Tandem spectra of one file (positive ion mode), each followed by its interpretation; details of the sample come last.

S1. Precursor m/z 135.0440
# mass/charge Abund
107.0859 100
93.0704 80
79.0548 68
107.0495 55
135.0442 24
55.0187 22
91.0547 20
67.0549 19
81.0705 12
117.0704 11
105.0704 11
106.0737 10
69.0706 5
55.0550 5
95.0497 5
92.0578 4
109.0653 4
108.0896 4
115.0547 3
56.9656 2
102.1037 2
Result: Ion formula C8H7O2+; adduct and structure open. May be an in-source fragment. Elutes at 4.7 min.

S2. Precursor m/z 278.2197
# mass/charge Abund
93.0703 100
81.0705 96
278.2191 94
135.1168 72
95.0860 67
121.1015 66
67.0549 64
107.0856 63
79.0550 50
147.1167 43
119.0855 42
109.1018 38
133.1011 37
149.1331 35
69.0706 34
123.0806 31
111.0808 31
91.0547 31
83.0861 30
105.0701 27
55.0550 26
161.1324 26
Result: By mass alone: 111.0808 C7H11O+, 109.1018 C8H13+, 95.0860 C7H11+, 83.0861 C6H11+, 81.0705 C6H9+, 69.0706 C5H9+, 67.0549 C5H7+. Elutes at 4.8 min.

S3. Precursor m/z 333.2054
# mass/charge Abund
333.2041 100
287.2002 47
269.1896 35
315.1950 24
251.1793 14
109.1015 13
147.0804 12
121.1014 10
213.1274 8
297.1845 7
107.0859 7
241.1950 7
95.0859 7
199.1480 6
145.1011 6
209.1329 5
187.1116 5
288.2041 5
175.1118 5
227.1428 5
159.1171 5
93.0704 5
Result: Neutral losses: H2O to 315.1950, 2 H2O to 297.1845, CH2O2 to 287.2002, CH2O2 + H2O to 269.1896. By mass alone: 159.1171 C12H15+, 147.0804 C10H11O+, 145.1011 C11H13+, 121.1014 C9H13+, 109.1015 C8H13+, 107.0859 C8H11+, 95.0859 C7H11+, 93.0704 C7H9+. Elutes at 4.8 min.

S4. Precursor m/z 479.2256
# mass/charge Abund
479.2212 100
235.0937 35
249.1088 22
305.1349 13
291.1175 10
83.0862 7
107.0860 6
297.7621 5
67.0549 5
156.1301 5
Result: By mass alone: 107.0860 C8H11+, 83.0862 C6H11+, 67.0549 C5H7+. Elutes at 4.7 min.

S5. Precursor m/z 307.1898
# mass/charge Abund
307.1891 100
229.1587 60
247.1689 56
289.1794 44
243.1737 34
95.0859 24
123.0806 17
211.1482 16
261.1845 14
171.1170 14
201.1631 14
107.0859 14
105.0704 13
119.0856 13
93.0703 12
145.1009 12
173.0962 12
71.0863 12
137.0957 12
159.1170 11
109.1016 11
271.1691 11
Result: Neutral losses: H2O to 289.1794, CH2O2 to 261.1845, C2H4O2 to 247.1689, CH2O2 + H2O to 243.1737. By mass alone: 171.1170 C13H15+, 159.1170 C12H15+, 123.0806 C8H11O+, 119.0856 C9H11+, 109.1016 C8H13+, 107.0859 C8H11+, 105.0704 C8H9+, 95.0859 C7H11+, 93.0703 C7H9+. Elutes at 4.8 min.

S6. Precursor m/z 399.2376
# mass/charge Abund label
109.1015 100 C8H13+
125.0962 70 C8H13O+
67.0549 69 C5H7+
97.1016 56 C7H13+
399.2411 48 C21H35O7+ precursor
189.1120 45 C9H17O4+
83.0861 21 C6H11+
167.0705 21 C9H11O3+
227.1279 20 C12H19O4+ (C9H16O3 lost)
173.1178 20 C9H17O3+
357.2042 19
107.0858 19 C8H11+
55.0550 17 C4H7+
81.0703 17 C6H9+
367.1176 13
93.0706 10 C7H9+
181.0490 10 C9H9O4+
79.0550 10 C6H7+
95.0856 9 C7H11+
69.0342 8 C4H5O+
119.0855 8 C9H11+
111.0805 7 C7H11O+
Result: Ion formula C21H35O7+; adduct and structure open. A better scan would help confirm this. Elutes at 4.8 min.

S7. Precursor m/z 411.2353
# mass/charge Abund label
411.2379 100 C20H36NaO7+ precursor
371.1825 37
195.0993 26 C9H16NaO3+
211.0938 25 C9H16NaO4+
322.1217 11
335.2206 6 C18H32NaO4+ (C2H4O3 lost)
251.1255 5 C12H20NaO4+ (C8H16O3 lost)
109.1019 4 C8H13+
191.0700 4 C11H11O3+
121.1018 4 C9H13+
217.1446 3 C11H21O4+ (C9H15NaO3 lost)
95.0859 3 C7H11+
273.0946 3 C10H18NaO7+ (C10H18 lost)
239.0892 3 C10H16NaO5+ (C10H20O2 lost)
195.0305 3
93.0703 3 C7H9+
67.0550 3 C5H7+
119.0852 3 C9H11+
183.1002 3 C8H16NaO3+
133.1018 3 C10H13+
161.0122 3
179.1056 3 C9H16NaO2+
Result: Best ion formula, uncertain: C20H36NaO7+. This spectrum alone may not be enough to confirm it. Elutes at 4.6 min.

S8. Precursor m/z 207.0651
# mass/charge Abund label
207.0651 100 C11H11O4+ precursor
147.1168 57
179.0702 38 C10H11O3+ (CO lost)
147.0440 29 C9H7O2+ (C2H4O2 lost)
164.0468 28 C9H8O3+•
151.0755 27 C9H11O2+ (C2O2 lost)
119.0493 26 C8H7O+ (C3H4O3 lost)
91.0547 20 C7H7+ (C4H4O4 lost)
189.1273 18
93.0704 15 C7H9+ (C4H2O4 lost)
192.0416 12 C10H8O4+•
161.1325 10
171.1163 9
147.0807 9
119.0858 9 C9H11+ (C2O4 lost)
136.0523 9 C8H8O2+•
105.0704 8 C8H9+ (C3H2O4 lost)
81.0706 7
133.1013 7
67.0548 7 C5H7+ (C6H4O4 lost)
79.0548 6 C6H7+ (C5H4O4 lost)
121.0650 6 C8H9O+ (C3H2O3 lost)
Result: Ion formula C11H11O4+; adduct and structure open. Elutes at 4.8 min.

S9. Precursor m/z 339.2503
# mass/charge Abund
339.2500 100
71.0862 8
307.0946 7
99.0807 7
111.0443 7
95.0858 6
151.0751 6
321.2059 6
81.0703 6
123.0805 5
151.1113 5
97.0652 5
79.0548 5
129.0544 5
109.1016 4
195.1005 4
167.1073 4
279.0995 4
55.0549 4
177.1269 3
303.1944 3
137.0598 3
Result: By mass alone: 123.0805 C8H11O+, 111.0443 C6H7O2+, 109.1016 C8H13+, 99.0807 C6H11O+, 97.0652 C6H9O+, 95.0858 C7H11+, 81.0703 C6H9+, 79.0548 C6H7+, 71.0862 C5H11+, 55.0549 C4H7+. Elutes at 4.8 min.

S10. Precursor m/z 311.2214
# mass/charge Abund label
293.2107 100
71.0862 46 C5H11+
139.1117 43 C9H15O+ (C9H16O3 lost)
109.1015 35 C8H13+
67.0549 35 C5H7+
151.1117 34 C10H15O+ (C8H16O3 lost)
99.0808 34 C6H11O+
275.2006 31 C18H27O2+ (2 H2O lost)
125.0962 29 C8H13O+ (C10H18O3 lost)
81.0704 28 C6H9+
95.0860 26 C7H11+
83.0860 26 C6H11+
311.2216 25 C18H31O4+ precursor
163.1121 23 C11H15O+ (C7H16O3 lost)
55.0551 22 C4H7+
97.1016 22 C7H13+
93.0704 21 C7H9+
107.0858 18 C8H11+
95.0495 17 C6H7O+
133.1012 17 C10H13+ (C8H18O4 lost)
79.0549 17 C6H7+
111.0805 16 C7H11O+
Result: Ion formula C18H31O4+; adduct and structure open. Elutes at 4.8 min.

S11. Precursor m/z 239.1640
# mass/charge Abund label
197.1326 100
183.1167 99
81.0706 86 C6H9+ (C8H14O3 lost)
119.0856 75 C9H11+ (C5H12O3 lost)
95.0861 69 C7H11+ (C7H12O3 lost)
204.0911 69
175.1484 65 C13H19+ (CH2O2 + H2O lost)
115.0547 64 C9H7+ (C5H16O3 lost)
93.0704 58 C7H9+ (C7H14O3 lost)
145.1010 57 C11H13+ (C3H10O3 lost)
155.0858 55 C12H11+ (C2H12O3 lost)
169.1014 53 C13H13+ (CH10O3 lost)
143.0855 52 C11H11+ (C3H12O3 lost)
197.0961 51
105.0703 50 C8H9+ (C6H14O3 lost)
221.1534 49 C14H21O2+ (H2O lost)
109.1015 48 C8H13+ (C6H10O3 lost)
161.0603 46
211.1111 42
157.1014 42 C12H13+ (C2H10O3 lost)
185.1327 41 C14H17+ (3 H2O lost)
161.1324 40 C12H17+ (C2H6O3 lost)
Result: Ion formula C14H23O3+; adduct and structure open. Elutes at 4.8 min.

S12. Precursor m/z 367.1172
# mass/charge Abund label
335.0911 100 C20H15O5+ (CH4O lost)
307.0959 22
289.0859 20 C19H13O3+ (C2H6O3 lost)
336.0964 14
261.0905 13
317.0815 10 C20H13O4+ (CH6O2 lost)
292.0727 7
349.1978 6
264.0782 6
275.2006 6
278.0921 6
218.0713 5
247.0751 5 C17H11O2+ (C4H8O4 lost)
219.0801 5 C16H11O+ (C5H8O5 lost)
308.1025 5
246.0668 4
277.0862 4 C18H13O3+ (C3H6O3 lost)
177.1272 4
305.0799 4
55.0186 4
236.0832 4
293.0799 4
Result: Likely formula C21H18O6 ([M+H]+, ion C21H19O6+). Elutes at 5.0 min.

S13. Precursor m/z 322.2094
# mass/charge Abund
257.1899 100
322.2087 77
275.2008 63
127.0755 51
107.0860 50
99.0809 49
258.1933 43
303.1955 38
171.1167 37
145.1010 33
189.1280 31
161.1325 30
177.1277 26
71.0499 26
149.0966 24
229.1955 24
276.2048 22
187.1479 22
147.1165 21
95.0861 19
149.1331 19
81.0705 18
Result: Likely formula C19H28O4 ([M+H]+, ion C19H29O4+). The selected precursor is its M+1 isotope peak. Elutes at 4.7 min.

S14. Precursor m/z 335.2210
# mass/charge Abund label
335.2206 100 C20H31O4+ precursor
317.2106 35
247.1691 34 C16H23O2+ (C4H8O2 lost)
271.2053 24
253.1946 13
221.1534 13 C14H21O2+ (C6H10O2 lost)
289.2152 12
173.1322 11 C13H17+ (C7H14O4 lost)
229.1588 11 C16H21O+ (C4H10O3 lost)
279.1588 10 C16H23O4+ (C4H8 lost)
299.1998 10
175.1482 10 C13H19+ (C7H12O4 lost)
147.1167 9 C11H15+ (C9H16O4 lost)
145.1010 8 C11H13+ (C9H18O4 lost)
201.1634 8 C15H21+ (C5H10O4 lost)
215.1429 8 C15H19O+ (C5H12O3 lost)
107.0859 7 C8H11+
121.1012 7 C9H13+
187.1480 7 C14H19+ (C6H12O4 lost)
133.1010 7 C10H13+
95.0858 7 C7H11+
109.1014 7 C8H13+
Result: Likely formula C20H30O4 ([M+H]+, ion C20H31O4+). Elutes at 4.8 min.
Candidates for C20H30O4 [M+H]+, with the chance of each: C=CC1(C)CC(O)C2(CCC3C(C)(C(=O)O)CCCC3(C)C2=O)C1: 0.09; 8alpha-8-Hydroxy-12-oxo-13-abieten-18-oic acid, CC(C)C1=CC2(O)CCC3C(C)(C(=O)O)CCCC3(C)C2CC1=O: 0.07; other: 0.84

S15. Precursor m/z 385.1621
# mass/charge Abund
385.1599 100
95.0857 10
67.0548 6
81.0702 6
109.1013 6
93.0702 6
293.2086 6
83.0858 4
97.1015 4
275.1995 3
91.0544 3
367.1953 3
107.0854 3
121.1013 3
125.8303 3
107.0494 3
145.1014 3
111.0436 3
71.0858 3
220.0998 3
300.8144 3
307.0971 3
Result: By mass alone: 145.1014 C11H13+, 121.1013 C9H13+, 109.1013 C8H13+, 107.0854 C8H11+, 107.0494 C7H7O+, 97.1015 C7H13+, 95.0857 C7H11+, 93.0702 C7H9+, 91.0544 C7H7+, 83.0858 C6H11+, 81.0702 C6H9+, 71.0858 C5H11+, 67.0548 C5H7+. Commonly read as 91.0544 (benzyl or tropylium), though other structures fit. Elutes at 4.9 min.

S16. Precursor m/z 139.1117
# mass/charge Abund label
83.0497 100 C5H7O+ (C4H8 lost)
139.1118 76 C9H15O+ precursor
74.0971 38
97.0652 35 C6H9O+ (C3H6 lost)
93.0704 34 C7H9+ (C2H6O lost)
79.0549 29 C6H7+ (C3H8O lost)
56.9656 25
95.0860 22 C7H11+ (C2H4O lost)
55.0551 21 C4H7+ (C5H8O lost)
69.0706 19 C5H9+ (C4H6O lost)
121.1015 14 C9H13+ (H2O lost)
81.0705 12 C6H9+ (C3H6O lost)
67.0550 12 C5H7+ (C4H8O lost)
57.0343 8 C3H5O+ (C6H10 lost)
69.0342 8 C4H5O+ (C5H10 lost)
116.9727 7
71.0498 6 C4H7O+ (C5H8 lost)
71.0862 5 C5H11+ (C4H4O lost)
55.0186 4 C3H3O+ (C6H12 lost)
114.0892 4
113.9643 4
95.0496 4
Result: Likely formula C9H14O ([M+H]+, ion C9H15O+). Elutes at 4.7 min.
Candidates for C9H14O [M+H]+, with the chance of each: 2,4-Nonadienal, CCCCC=CC=CC=O: 0.28; 7-methylocta-2,4-dienal, CC(C)CC=CC=CC=O: 0.03; other: 0.69

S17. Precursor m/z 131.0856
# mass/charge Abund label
131.0857 100 C10H11+ precursor
103.0547 56 C8H7+ (C2H4 lost)
91.0548 27 C7H7+ (C3H4 lost)
87.0044 15
122.0195 13
72.9377 11
125.9613 9
113.9638 9
129.0701 7
99.0036 7
116.0626 6 C9H8+•
104.0578 4
107.9506 4
90.9482 4
71.9300 4
89.9403 3
97.0093 3
115.0543 2
88.0049 2
88.0237 2
92.0582 2
96.0100 2
Result: Best ion formula, uncertain: C10H11+. Elutes at 4.7 min.

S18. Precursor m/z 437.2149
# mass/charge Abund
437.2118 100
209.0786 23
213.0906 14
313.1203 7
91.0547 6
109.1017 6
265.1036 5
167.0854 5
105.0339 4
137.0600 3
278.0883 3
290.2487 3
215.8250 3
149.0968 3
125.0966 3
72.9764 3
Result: By mass alone: 149.0968 C10H13O+, 125.0966 C8H13O+, 109.1017 C8H13+, 91.0547 C7H7+. Commonly read as 91.0547 (benzyl or tropylium), though other structures fit. Elutes at 4.7 min.

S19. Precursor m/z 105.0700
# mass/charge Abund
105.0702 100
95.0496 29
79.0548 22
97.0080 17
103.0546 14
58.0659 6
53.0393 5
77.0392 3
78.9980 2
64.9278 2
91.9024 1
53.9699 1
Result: Ion formula C8H9+; adduct and structure open. Elutes at 4.8 min.

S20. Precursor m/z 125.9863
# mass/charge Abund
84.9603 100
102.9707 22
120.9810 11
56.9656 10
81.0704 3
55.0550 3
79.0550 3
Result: Reads as calcium adduct ion (CaC3H4NO2+). Elutes at 4.8 min.

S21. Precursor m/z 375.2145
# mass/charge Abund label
375.2150 100 C20H32NaO5+ precursor
357.2034 27 C20H30NaO4+ (H2O lost)
149.0599 5 C9H9O2+
358.2063 4
149.0965 3 C10H13O+
315.1955 3 C20H27O3+ (H5NaO2 lost)
333.2078 2 C20H29O4+ (H3NaO lost)
107.0858 2 C8H11+
81.0705 2 C6H9+
262.3073 2
207.1023 2 C12H15O3+ (C8H17NaO2 lost)
67.0549 2 C5H7+
89.9551 1
95.0328 1
Result: [M+Na]+ of C20H32O5; best candidate, uncertain: Prostaglandin E2, CCCCCC(O)C=CC1C(O)CC(=O)C1CC=CCCCC(=O)O. Class: Prenol lipids. Elutes at 4.8 min.
Candidates for C20H32O5 [M+Na]+, with the chance of each: Prostaglandin E2, CCCCCC(O)C=CC1C(O)CC(=O)C1CC=CCCCC(=O)O: 0.63; PGI2, CCCCCC(O)C=CC1C(O)CC2OC(=CCCCC(=O)O)CC21: 0.08; CC(C)C1C=C2C(O)CC3C(C)(C(=O)O)CCCC3(C)C2(O)C(O)C1: 0.05; CC(C)C1CC2C3(C)CC4(O)OC(C5C(C)C(O)CC53O)C2(O)C14C: 0.04; other: 0.20

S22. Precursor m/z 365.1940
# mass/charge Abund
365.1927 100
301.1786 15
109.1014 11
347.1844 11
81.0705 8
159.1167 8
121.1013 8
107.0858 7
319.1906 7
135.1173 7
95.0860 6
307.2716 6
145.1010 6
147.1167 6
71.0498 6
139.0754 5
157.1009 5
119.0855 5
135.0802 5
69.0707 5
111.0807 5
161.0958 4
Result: Neutral losses: H2O to 347.1844, CH2O2 to 319.1906, CH2O2 + H2O to 301.1786. By mass alone: 159.1167 C12H15+, 147.1167 C11H15+, 145.1010 C11H13+, 135.1173 C10H15+, 121.1013 C9H13+, 119.0855 C9H11+, 111.0807 C7H11O+, 109.1014 C8H13+, 107.0858 C8H11+, 95.0860 C7H11+, 81.0705 C6H9+, 71.0498 C4H7O+. Tentative formulas, best first: C18H30NaO6+ 0.11. Elutes at 4.9 min.

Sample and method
Instrument: Q Exactive
Study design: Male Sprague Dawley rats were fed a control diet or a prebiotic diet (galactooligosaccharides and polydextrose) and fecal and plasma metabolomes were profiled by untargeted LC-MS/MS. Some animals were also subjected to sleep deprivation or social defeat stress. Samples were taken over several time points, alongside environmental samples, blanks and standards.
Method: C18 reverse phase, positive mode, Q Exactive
Run type: blank
Dataset: ONR Primary - Stool and Plasma
